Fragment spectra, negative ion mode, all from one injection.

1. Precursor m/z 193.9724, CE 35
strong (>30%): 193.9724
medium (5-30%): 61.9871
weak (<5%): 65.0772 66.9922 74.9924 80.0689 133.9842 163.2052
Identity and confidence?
Reads as inorganic or metal-containing ion. A better scan would help confirm this. tR 691 s.

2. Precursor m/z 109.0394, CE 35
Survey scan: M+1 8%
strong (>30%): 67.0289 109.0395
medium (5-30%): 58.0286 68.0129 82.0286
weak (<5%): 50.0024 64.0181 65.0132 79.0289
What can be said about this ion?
Neutral losses: HCN to 82.0286, C2H2O to 67.0289. Formula: undetermined. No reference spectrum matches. tR 693 s.

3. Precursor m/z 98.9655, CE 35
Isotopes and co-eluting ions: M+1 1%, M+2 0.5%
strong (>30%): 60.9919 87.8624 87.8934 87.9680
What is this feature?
Reads as inorganic or metal-containing ion. tR 695 s.

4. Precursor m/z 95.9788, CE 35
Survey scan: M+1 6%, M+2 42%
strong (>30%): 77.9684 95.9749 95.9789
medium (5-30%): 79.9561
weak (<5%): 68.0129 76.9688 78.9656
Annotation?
Reads as inorganic or metal-containing ion. tR 699 s.

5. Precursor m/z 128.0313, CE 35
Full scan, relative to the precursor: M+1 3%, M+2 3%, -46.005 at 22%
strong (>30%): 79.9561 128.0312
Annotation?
Reads as inorganic or metal-containing ion. tR 699 s.

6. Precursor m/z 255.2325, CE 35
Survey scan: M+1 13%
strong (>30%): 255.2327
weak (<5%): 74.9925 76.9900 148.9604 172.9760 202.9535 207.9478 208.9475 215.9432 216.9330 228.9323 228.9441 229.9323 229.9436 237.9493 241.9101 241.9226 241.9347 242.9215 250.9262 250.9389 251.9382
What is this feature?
Tentative composition C16H31O2-. tR 699 s.

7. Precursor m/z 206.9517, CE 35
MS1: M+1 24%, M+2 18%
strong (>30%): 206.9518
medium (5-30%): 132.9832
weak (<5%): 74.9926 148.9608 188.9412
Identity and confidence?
Reads as inorganic or metal-containing ion. A better scan would help confirm this. tR 700 s.

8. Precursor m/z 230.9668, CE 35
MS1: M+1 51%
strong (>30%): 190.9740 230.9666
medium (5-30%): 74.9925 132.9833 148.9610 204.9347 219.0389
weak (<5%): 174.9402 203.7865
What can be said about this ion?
Reads as inorganic or metal-containing ion. tR 701 s.

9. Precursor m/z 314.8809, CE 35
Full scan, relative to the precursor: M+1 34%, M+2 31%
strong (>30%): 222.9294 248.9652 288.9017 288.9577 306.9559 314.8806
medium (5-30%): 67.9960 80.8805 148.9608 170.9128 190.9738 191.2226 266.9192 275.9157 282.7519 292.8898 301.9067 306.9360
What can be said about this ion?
Reads as inorganic or metal-containing ion. tR 703 s.

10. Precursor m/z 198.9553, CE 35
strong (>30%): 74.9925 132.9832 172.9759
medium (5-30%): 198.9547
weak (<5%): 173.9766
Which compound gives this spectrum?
Reads as inorganic or metal-containing ion. tR 703 s.

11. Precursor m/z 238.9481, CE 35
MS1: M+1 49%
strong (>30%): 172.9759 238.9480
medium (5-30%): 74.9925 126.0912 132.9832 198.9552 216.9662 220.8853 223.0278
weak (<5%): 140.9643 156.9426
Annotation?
Reads as inorganic or metal-containing ion. tR 704 s.

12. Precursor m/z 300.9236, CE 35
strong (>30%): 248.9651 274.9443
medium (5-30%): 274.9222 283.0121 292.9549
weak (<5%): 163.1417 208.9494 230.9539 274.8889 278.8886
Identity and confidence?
Reads as inorganic or metal-containing ion. tR 706 s.

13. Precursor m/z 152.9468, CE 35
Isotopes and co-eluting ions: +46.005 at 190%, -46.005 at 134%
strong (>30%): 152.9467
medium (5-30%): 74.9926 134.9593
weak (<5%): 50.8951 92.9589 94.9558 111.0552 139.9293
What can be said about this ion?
Reads as inorganic or metal-containing ion. tR 707 s.

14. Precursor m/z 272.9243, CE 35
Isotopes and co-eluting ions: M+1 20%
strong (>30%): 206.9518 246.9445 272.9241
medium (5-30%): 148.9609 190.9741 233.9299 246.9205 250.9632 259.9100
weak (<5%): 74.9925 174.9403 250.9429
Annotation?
Reads as inorganic or metal-containing ion. tR 708 s.

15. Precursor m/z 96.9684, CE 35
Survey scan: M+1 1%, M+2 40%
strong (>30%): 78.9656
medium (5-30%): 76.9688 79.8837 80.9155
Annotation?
Reads as inorganic or metal-containing ion. tR 710 s.

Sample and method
Acquired on: Q Exactive
Method: HILIC negative mode DDA
Material: marine particulate matter on filter
Latitude and longitude as deposited: 48.15 N, 123.01 W
Setting: Puget Sound seawater, 8 m depth, summer
Treatment: 13C7,15N-labelled homarine
Time: 6 hours
Dose: 90 nM
Title: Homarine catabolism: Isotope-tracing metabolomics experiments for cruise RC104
